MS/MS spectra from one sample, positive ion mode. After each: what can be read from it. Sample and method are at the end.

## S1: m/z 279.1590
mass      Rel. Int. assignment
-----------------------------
95.0853   5         C7H11+
149.0232  100       C8H5O3+
220.9690  3
261.2205  3
262.1797  5
C16H23O4+; most likely C16H22O4 as [M+H]+. No structure assigned. Likely class: Benzene and substituted derivatives. Confidence 0.96. Retention 3.0 min.
Ranked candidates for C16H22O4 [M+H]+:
  Dibutyl phthalate, CCCCOC(=O)c1ccccc1C(=O)OCCCC 30%
  Diisobutyl phthalate, CC(C)COC(=O)c1ccccc1C(=O)OCC(C)C 11%
  MEHP, CCCCC(CC)COC(=O)c1ccccc1C(=O)O 7%
  Octyl hydrogen phthalate, CCCCCCCCOC(=O)c1ccccc1C(=O)O 5%
  none of these 47%

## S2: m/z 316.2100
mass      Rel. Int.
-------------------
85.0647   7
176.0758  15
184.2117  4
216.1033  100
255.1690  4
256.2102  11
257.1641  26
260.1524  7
Composition C16H30NO5+; not identified further. A better scan would help confirm this. Much of the strong signal is not assigned to this ion. Retention 3.2 min.

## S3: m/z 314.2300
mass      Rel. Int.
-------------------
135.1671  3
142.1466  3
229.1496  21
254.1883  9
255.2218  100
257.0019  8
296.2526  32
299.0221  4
Best ion formula, uncertain: C17H32NO4+. A better scan would help confirm this. Retention 3.4 min.

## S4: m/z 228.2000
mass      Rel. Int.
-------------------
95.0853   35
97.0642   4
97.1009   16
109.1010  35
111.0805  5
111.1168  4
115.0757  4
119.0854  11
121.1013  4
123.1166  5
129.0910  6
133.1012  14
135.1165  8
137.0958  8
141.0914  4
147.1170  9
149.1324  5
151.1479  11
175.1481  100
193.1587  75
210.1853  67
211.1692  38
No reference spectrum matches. Formula: undetermined. Retention 3.5 min.

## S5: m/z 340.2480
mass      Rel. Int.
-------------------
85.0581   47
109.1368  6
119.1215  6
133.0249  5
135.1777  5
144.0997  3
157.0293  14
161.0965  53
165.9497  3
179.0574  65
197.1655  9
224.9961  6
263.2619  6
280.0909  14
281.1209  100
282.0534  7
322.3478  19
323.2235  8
Best ion formula, uncertain: C19H34NO4+. Much of the strong signal is not assigned to this ion. Retention 3.6 min.

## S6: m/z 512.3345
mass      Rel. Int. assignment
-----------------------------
104.1067  30        C5H14NO+
184.0732  100       C5H15NO4P+
494.3237  9         C24H49NO7P+ loss of H2O
512.3345  28        C24H51NO8P+ precursor
Tentatively the lipid LPC 16:0;O (C24H50NO8P, [M+H]+). Confidence 0.99. Retention 3.6 min.

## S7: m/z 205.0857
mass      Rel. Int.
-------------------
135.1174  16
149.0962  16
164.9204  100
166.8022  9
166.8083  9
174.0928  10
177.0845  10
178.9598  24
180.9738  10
Best ion formula, uncertain: C12H13O3+. A better scan would help confirm this. Retention 3.6 min.

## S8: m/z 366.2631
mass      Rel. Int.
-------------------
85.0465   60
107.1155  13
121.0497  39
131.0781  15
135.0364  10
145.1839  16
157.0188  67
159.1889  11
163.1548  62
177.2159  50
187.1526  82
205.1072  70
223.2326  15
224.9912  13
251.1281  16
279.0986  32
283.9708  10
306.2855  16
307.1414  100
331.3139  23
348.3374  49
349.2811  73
Best ion formula, uncertain: C21H36NO4+. Much of the strong signal is not assigned to this ion. Retention 3.6 min.

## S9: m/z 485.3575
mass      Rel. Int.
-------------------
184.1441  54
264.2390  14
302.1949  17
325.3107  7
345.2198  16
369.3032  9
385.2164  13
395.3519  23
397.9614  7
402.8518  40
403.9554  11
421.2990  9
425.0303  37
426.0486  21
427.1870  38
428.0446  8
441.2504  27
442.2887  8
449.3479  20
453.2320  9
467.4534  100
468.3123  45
Composition C26H49N2O6+; not identified further. A better scan would help confirm this. Much of the strong signal is not assigned to this ion. Retention 3.7 min.

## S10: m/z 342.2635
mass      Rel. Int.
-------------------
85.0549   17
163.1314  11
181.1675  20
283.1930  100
Composition C19H36NO4+; not identified further. A better scan would help confirm this. Retention 3.8 min.

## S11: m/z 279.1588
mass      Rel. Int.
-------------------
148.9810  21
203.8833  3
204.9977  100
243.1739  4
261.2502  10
Composition C16H23O4+; not identified further. A better scan would help confirm this. Much of the strong signal is not assigned to this ion. Retention 3.9 min.

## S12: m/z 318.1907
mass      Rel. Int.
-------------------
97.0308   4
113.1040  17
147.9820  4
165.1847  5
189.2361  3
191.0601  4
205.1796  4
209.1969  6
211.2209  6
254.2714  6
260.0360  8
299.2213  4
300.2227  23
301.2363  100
Best ion formula, uncertain: C15H28NO6+. A better scan would help confirm this. Much of the strong signal is not assigned to this ion. Retention 4.0 min.

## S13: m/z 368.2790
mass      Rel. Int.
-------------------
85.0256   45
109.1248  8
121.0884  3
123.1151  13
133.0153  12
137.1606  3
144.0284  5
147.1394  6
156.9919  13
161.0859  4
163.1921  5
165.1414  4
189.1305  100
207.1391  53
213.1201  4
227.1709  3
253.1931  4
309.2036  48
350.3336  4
Best ion formula, uncertain: C21H38NO4+. Much of the strong signal is not assigned to this ion. Retention 4.0 min.

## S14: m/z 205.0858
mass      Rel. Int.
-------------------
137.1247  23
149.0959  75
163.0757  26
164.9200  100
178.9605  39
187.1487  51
Best ion formula, uncertain: C12H13O3+. A better scan would help confirm this. Retention 4.0 min.

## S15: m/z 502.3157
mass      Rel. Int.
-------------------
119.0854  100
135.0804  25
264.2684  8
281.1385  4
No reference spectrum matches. Tentative formulas, best first: C29H44NO6+ (100% of fragment height). Assuming C29H44NO6+: peaks explained: 264.2684 C18H34N+, 135.0804 C9H11O+, 119.0854 C9H11+. Retention 4.1 min.

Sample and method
Sample origin: Homo sapiens
MS platform: LTQ Velos ETD
Preparation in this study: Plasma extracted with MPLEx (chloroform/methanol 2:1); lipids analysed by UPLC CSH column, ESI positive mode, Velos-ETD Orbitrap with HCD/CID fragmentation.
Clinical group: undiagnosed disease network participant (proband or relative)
Material: blood plasma
Method: LC-MS/MS lipidomics, positive mode
Study: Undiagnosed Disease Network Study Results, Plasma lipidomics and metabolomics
